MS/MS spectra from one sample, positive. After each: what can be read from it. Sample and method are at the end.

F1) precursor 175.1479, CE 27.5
55.0549|3.6% <C4H7+>,67.0550|17.0% <C5H7+>,69.0704|3.7% <C5H9+>,79.0548|21.3% <C6H7+>,81.0704|36.4% <C6H9+>
83.0859|1.8%,91.0546|34.1% <C7H7+>,93.0703|37.0% <C7H9+>,95.0494|2.3%,95.0859|28.6% <C7H11+>
98.9845|48.0%,105.0702|29.2% <C8H9+>,107.0857|9.2% <C8H11+>,109.1015|4.1% <C8H13+>,117.0699|1.8%
119.0857|30.1% <C9H11+>,121.1015|5.5% <C9H13+>,131.0853|4.3% <C10H11+>,133.1011|38.6% <C10H13+>,145.1007|2.5% <C11H13+>
147.1167|15.4% <C11H15+>,175.1480|100.0% <precursor>
Interpretation: Ion formula C13H19+; adduct and structure open. Estimated probability 0.98.
Structure candidates for C13H20O [M+H-H2O]+, most likely first: Ionone, CC(=O)C=CC1C(C)=CCCC1(C)C, p=0.10; 2,4,7-Tridecatrienal, CCCCCC=CCC=CC=CC=O, p=0.06; CCC=CC=CC=CC=CC(O)CC (in silico), p=0.04; 6-prop-1-en-2-yl-2,3,4,4a,5,6,7,8-octahydronaphthalen-2-ol, C=C(C)C1CCC2=CC(O)CCC2C1, p=0.04; C=CC=CCC(O)C=CC=CCCC (in silico), p=0.03; something else, p=0.73

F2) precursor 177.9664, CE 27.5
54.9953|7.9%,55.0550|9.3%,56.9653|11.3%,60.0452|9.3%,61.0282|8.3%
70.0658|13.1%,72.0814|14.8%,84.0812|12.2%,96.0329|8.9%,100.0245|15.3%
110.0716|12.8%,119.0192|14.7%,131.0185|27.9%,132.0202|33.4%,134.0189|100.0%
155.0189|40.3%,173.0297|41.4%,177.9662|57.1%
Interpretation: Not annotated.

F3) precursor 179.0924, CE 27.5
56.0139|35.3% <C2H2NO+>,67.0549|8.1% <C5H7+>,68.0501|21.8% <C4H6N+>,69.0455|10.2% <C3H5N2+>,79.0548|6.2% <C6H7+>
81.0704|19.9% <C6H9+>,91.0546|11.2%,93.0702|6.9%,95.0505|6.0%,95.0608|45.4% <C5H7N2+>
95.0858|11.0%,96.0560|6.9% <C4H6N3+>,97.0400|20.1% <C4H5N2O+>,105.0702|10.7%,110.0714|12.8% <C5H8N3+>
119.0856|6.0%,120.0558|9.9% <C6H6N3+>,123.0442|5.7%,133.1011|9.4%,137.0820|100.0% <C6H9N4+>
161.1322|10.5%,179.0931|23.4% <precursor>
Interpretation: Tentative composition C8H11N4O+. Estimated probability 0.57.
Structure candidates for C8H10N4O [M+H]+, most likely first: 5-methyl-3-[(5-methylpyrazol-1-yl)methyl]-1,2,4-oxadiazole, Cc1nc(Cn2nccc2C)no1, p=0.07; 5-methyl-3-[(4-methylpyrazol-1-yl)methyl]-1,2,4-oxadiazole, Cc1cnn(Cc2noc(C)n2)c1, p=0.06; 5-methyl-3-[(3-methylpyrazol-1-yl)methyl]-1,2,4-oxadiazole, Cc1ccn(Cc2noc(C)n2)n1, p=0.06; something else, p=0.81

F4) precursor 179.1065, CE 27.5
55.0187|4.6% <C3H3O+>,67.0550|4.1% <C5H7+>,69.0706|19.5% <C5H9+>,76.0222|5.2%,79.0548|5.4% <C6H7+>
81.0705|4.7% <C6H9+>,91.0547|25.4% <C7H7+>,93.0704|9.6% <C7H9+>,95.0496|5.5% <C6H7O+>,95.0607|6.2%
105.0702|61.7% <C8H9+>,107.0857|7.8% <C8H11+>,119.0492|6.8% <C8H7O+>,119.0856|64.3% <C9H11+>,121.0646|4.1% <C8H9O+>
131.0855|4.4% <C10H11+>,133.1011|100.0% <C10H13+>,137.0820|9.3%,143.0856|5.8% <C11H11+>,147.0440|8.3%
161.0959|70.3% <C11H13O+>,179.1063|39.2% <precursor>
Interpretation: Ion C11H15O2+, likely [M+H]+ of C11H14O2; structure open. Estimated probability 0.74.
Structure candidates, most likely first: Loliolide, CC1(C)CC(O)CC2(C)OC(=O)C=C12 as [M+H-H2O]+, p=0.19; 4a,7-dimethyl-6,8a-dihydro-5H-chromen-2-one, CC1=CC2OC(=O)C=CC2(C)CC1 as [M+H]+, p=0.04; something else, p=0.77

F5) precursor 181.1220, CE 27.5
56.9656|4.3%,59.0499|4.7% <C3H7O+>,67.0550|3.3% <C5H7+>,69.0706|3.9% <C5H9+>,79.0548|6.3% <C6H7+>
81.0704|6.8% <C6H9+>,91.0547|3.9% <C7H7+>,93.0703|18.8% <C7H9+>,95.0860|15.5% <C7H11+>,98.9757|22.0%
105.0703|4.0% <C8H9+>,107.0858|32.9% <C8H11+>,116.9861|21.5%,121.0651|5.3% <C8H9O+>,121.1013|18.6% <C9H13+>
123.0807|3.7% <C8H11O+>,134.9964|14.8%,135.1167|45.7% <C10H15+>,139.0753|8.3% <C8H11O2+>,145.1011|12.8% <C11H13+>
163.1116|27.7% <C11H15O+>,181.1221|100.0% <precursor>
Interpretation: Likely Dihydroactinidiolide, CC1(C)CCCC2(C)OC(=O)C=C12 (C11H16O2, [M+H]+). Likely class: Benzofurans. Estimated probability 0.80.
Structure candidates for C11H16O2 [M+H]+, most likely first: Dihydroactinidiolide, CC1(C)CCCC2(C)OC(=O)C=C12, p=0.80; something else, p=0.20

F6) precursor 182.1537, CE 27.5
55.0550|9.6% <C4H7+>,58.0295|37.2% <C2H4NO+>,67.0549|25.5% <C5H7+>,69.0706|71.0% <C5H9+>,79.0549|7.7% <C6H7+>
81.0704|22.4% <C6H9+>,83.0861|8.0% <C6H11+>,84.0813|10.7% <C5H10N+>,93.0702|12.4% <C7H9+>,100.0761|8.4% <C5H10NO+>
105.0701|14.7% <C8H9+>,107.0858|21.3% <C8H11+>,109.1014|53.7% <C8H13+>,114.0915|17.1% <C6H12NO+>,123.1168|8.6% <C9H15+>
126.0913|14.8% <C7H12NO+>,133.1011|30.2% <C10H13+>,135.1167|20.2% <C10H15+>,138.1275|23.6% <C9H16N+>,151.1116|10.6% <C10H15O+>
153.1273|14.2% <C10H17O+>,182.1538|100.0% <precursor>
Interpretation: Ion C11H20NO+, likely [M+H]+ of C11H19NO; structure open. Estimated probability 0.84.

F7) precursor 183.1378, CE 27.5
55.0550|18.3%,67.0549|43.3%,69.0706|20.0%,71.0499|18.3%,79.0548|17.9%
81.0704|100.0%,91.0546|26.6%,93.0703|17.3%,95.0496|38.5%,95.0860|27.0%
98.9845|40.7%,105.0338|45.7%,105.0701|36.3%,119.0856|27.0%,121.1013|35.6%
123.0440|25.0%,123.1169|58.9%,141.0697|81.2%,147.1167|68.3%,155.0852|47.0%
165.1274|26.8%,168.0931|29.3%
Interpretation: Precursor loses H2O to 165.1274, 2 H2O to 147.1167, C2H4O2 to 123.1169. By mass alone: 165.1274 C11H17O+, 123.1169 C9H15+, 121.1013 C9H13+, 95.0860 C7H11+, 95.0496 C6H7O+, 93.0703 C7H9+, 81.0704 C6H9+, 79.0548 C6H7+.

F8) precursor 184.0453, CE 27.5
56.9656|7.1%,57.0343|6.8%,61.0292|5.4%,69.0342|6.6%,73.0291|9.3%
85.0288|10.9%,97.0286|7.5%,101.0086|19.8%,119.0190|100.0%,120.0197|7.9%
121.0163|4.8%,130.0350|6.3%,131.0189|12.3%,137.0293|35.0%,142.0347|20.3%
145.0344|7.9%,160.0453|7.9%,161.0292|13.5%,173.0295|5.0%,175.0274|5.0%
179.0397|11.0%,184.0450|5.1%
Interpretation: Precursor loses C2H2O to 142.0347. By mass alone: 73.0291 C3H5O2+.

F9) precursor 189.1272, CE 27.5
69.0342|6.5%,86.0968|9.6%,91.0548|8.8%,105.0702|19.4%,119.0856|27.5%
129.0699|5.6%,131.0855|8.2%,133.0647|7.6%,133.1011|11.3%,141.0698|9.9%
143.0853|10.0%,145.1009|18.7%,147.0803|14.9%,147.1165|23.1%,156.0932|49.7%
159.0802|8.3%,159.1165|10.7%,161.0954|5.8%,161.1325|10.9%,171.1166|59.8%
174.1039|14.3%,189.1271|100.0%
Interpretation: Precursor loses H2O to 171.1166, CO to 161.1325, C2H2O to 147.1165, C3H6 to 147.0803. By mass alone: 171.1166 C13H15+, 161.1325 C12H17+, 159.1165 C12H15+, 147.1165 C11H15+, 145.1009 C11H13+, 143.0853 C11H11+, 133.1011 C10H13+, 131.0855 C10H11+, 129.0699 C10H9+, 119.0856 C9H11+, 105.0702 C8H9+, 91.0548 C7H7+, 69.0342 C4H5O+.

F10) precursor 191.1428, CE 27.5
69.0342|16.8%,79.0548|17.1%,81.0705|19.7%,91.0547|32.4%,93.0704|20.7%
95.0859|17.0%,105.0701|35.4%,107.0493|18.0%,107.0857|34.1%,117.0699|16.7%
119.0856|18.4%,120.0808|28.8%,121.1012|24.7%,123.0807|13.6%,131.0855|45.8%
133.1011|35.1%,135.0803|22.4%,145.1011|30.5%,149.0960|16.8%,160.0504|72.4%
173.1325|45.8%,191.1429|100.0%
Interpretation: Precursor loses H2O to 173.1325, C3H6 to 149.0960, C2H6O to 145.1011, C4H8 to 135.0803. By mass alone: 173.1325 C13H17+, 149.0960 C10H13O+, 145.1011 C11H13+, 135.0803 C9H11O+, 133.1011 C10H13+, 131.0855 C10H11+, 123.0807 C8H11O+, 121.1012 C9H13+, 120.0808 C8H10N+, 119.0856 C9H11+, 117.0699 C9H9+, 107.0857 C8H11+, 107.0493 C7H7O+, 105.0701 C8H9+, 95.0859 C7H11+, 93.0704 C7H9+, 91.0547 C7H7+, 81.0705 C6H9+, 79.0548 C6H7+.

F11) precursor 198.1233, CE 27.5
60.0815|25.4% <C3H10N+>,68.0502|6.9% <C4H6N+>,70.0658|4.7% <C4H8N+>,72.0814|8.4% <C4H10N+>,95.0607|100.0% <C5H7N2+>
110.0966|13.4% <C7H12N+>,154.1336|24.3% <C8H16N3+>,198.1235|5.3% <precursor>
Interpretation: Tentatively Hercynine, C[N+](C)(C)C(Cc1cnc[nH]1)C(=O)[O-] (C9H15N3O2, [M+H]+). Estimated probability 0.70.
Structure candidates for C9H15N3O2 [M+H]+, most likely first: Hercynine, C[N+](C)(C)C(Cc1cnc[nH]1)C(=O)[O-], p=0.70; something else, p=0.30

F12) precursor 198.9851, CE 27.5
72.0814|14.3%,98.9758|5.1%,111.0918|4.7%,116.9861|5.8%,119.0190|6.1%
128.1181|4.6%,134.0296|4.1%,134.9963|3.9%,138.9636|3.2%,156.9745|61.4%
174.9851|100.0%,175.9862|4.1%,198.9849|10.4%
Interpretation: Likely inorganic or metal-containing ion. Estimated probability 0.80.

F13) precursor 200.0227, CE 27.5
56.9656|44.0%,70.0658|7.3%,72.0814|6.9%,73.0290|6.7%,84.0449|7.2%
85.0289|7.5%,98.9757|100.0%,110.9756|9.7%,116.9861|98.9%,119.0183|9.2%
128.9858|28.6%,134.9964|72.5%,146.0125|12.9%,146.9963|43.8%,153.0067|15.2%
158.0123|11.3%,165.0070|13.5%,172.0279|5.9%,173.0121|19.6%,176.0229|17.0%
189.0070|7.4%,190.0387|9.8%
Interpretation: Likely calcium adduct ion: CaC6H10NO4+. Estimated probability 0.69.

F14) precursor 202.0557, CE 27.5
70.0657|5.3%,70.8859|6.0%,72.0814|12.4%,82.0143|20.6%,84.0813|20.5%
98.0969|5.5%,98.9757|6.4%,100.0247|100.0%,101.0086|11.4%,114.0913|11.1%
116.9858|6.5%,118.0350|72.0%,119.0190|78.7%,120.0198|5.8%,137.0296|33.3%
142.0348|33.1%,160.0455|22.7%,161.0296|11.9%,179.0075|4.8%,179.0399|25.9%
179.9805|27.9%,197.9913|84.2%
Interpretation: Precursor loses C2H2O to 160.0455, C2H4O2 to 142.0348. By mass alone: 98.0969 C6H12N+, 84.0813 C5H10N+, 72.0814 C4H10N+, 70.0657 C4H8N+.

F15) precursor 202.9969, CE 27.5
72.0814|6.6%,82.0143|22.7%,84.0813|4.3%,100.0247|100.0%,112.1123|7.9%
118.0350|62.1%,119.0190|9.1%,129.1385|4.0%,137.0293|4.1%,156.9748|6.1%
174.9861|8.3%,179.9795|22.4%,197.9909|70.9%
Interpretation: Likely magnesium adduct ion: MgC4H7N2O4S+. Estimated probability 0.50.

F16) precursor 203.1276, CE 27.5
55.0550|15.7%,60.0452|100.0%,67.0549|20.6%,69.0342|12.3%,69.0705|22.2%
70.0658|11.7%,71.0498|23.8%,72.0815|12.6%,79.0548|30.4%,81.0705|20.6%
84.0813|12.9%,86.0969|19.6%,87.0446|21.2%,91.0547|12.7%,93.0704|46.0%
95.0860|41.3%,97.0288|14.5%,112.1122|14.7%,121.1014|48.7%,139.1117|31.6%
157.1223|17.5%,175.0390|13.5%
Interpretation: Precursor loses CH2O2 to 157.1223, CH2O2 + H2O to 139.1117. By mass alone: 157.1223 C9H17O2+, 139.1117 C9H15O+, 112.1122 C7H14N+, 95.0860 C7H11+, 87.0446 C4H7O2+, 86.0969 C5H12N+, 84.0813 C5H10N+, 81.0705 C6H9+, 71.0498 C4H7O+, 69.0705 C5H9+.

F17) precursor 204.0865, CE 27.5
56.0503|12.3% <C3H6N+>,60.0452|93.2% <C2H6NO+>,68.0502|50.9% <C4H6N+>,84.0449|61.5% <C4H6NO+>,85.0288|22.1% <C4H5O2+>
96.0447|70.3% <C5H6NO+>,97.0288|92.1% <C5H5O2+>,110.0601|11.1% <C6H8NO+>,114.0551|73.2% <C5H8NO2+>,122.0718|12.3%
126.0550|93.7% <C6H8NO2+>,127.0394|9.1% <C6H7O3+>,131.0492|11.4%,138.0548|20.1% <C7H8NO2+>,144.0657|31.1% <C6H10NO3+>
149.0232|42.0%,168.0659|12.6% <C8H10NO3+>,186.0760|15.4% <C8H12NO4+>,187.0388|95.6%,188.1069|18.3%
189.1145|16.3%,204.0860|100.0% <precursor>
Interpretation: Ion formula C8H14NO5+; adduct and structure open. Likely class: Organooxygen compounds. Estimated probability 1.00.

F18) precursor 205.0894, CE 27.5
55.0550|100.0% <C4H7+>,57.0707|3.6%,58.9958|7.3% <C2H3S+>,60.0452|4.8%,83.0861|74.7% <C6H11+>
86.9904|7.2% <C3H3OS+>,97.0289|3.6%,105.0007|4.4% <C3H5O2S+>,121.0285|3.4%,146.0600|5.6%
149.0232|24.1%,188.0703|4.2%
Interpretation: Tentative composition C9H17O3S+. Estimated probability 0.75.
Structure candidates for C9H16O3S [M+H]+, most likely first: 6-hydroxyhexyl 2-sulfanylprop-2-enoate, C=C(S)C(=O)OCCCCCCO, p=0.24; something else, p=0.76

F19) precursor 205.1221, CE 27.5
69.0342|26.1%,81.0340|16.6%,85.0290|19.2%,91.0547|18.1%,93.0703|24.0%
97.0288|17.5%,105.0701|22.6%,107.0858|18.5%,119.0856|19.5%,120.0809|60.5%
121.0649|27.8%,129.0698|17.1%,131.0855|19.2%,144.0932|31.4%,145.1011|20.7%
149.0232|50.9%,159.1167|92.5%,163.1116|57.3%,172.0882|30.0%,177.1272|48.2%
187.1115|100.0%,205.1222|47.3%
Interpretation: Precursor loses H2O to 187.1115, CO to 177.1272, C2H2O to 163.1116, CH2O2 to 159.1167. By mass alone: 163.1116 C11H15O+, 159.1167 C12H15+, 145.1011 C11H13+, 131.0855 C10H11+, 129.0698 C10H9+, 121.0649 C8H9O+, 119.0856 C9H11+, 107.0858 C8H11+, 105.0701 C8H9+, 97.0288 C5H5O2+, 93.0703 C7H9+, 91.0547 C7H7+, 85.0290 C4H5O2+, 81.0340 C5H5O+.

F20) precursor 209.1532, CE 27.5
67.0549|17.6% <C5H7+>,71.0498|14.8% <C4H7O+>,79.0548|17.8% <C6H7+>,81.0705|30.1% <C6H9+>,91.0546|28.9% <C7H7+>
93.0703|32.9% <C7H9+>,95.0495|100.0% <C6H7O+>,97.0651|27.6% <C6H9O+>,99.0444|17.6% <C5H7O2+>,106.0415|28.5% <C7H6O+•>
107.0857|27.1% <C8H11+>,109.0650|97.0% <C7H9O+>,109.1013|21.9% <C8H13+>,121.0649|33.7% <C8H9O+>,121.1012|29.9% <C9H13+>
133.1010|35.7% <C10H13+>,149.0595|40.9%,153.0908|53.6% <C9H13O2+>,173.1323|14.7% <C13H17+>,177.0543|18.7%
191.1429|41.4% <C13H19O+>,209.1533|51.1% <precursor>
Interpretation: Tentative composition C13H21O2+. The call may need more than this one scan. Estimated probability 0.70.

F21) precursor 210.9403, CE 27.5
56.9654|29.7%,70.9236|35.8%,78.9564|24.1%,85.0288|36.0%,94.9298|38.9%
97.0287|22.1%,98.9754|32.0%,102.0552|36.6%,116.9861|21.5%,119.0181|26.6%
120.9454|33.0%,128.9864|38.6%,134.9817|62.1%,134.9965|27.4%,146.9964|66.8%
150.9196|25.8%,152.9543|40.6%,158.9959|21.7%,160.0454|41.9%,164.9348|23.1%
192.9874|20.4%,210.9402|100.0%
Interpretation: Precursor loses CH2O2 to 164.9348, C2H4O2 to 150.9196.

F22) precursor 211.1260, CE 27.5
55.0550|6.2% <C4H7+>,56.9655|5.8%,69.0580|6.0%,70.0658|100.0% <C4H8N+>,79.0548|5.1% <C6H7+>
81.0704|26.0% <C6H9+>,82.0657|11.5% <C5H8N+>,88.0220|7.9% <C3H6NS+>,91.0547|7.6% <C7H7+>,108.0810|12.3% <C7H10N+>
109.0762|84.6% <C6H9N2+>,211.1263|54.7% <precursor>
Interpretation: Tentative composition C11H19N2S+. Estimated probability 0.63.

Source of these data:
Organism listed for the study: Polygonatum cyrtonema
Instrument: Q Exactive
Study: Reference metabolome of Polygonatum cyrtonema, several tissues, redundant spectra removed
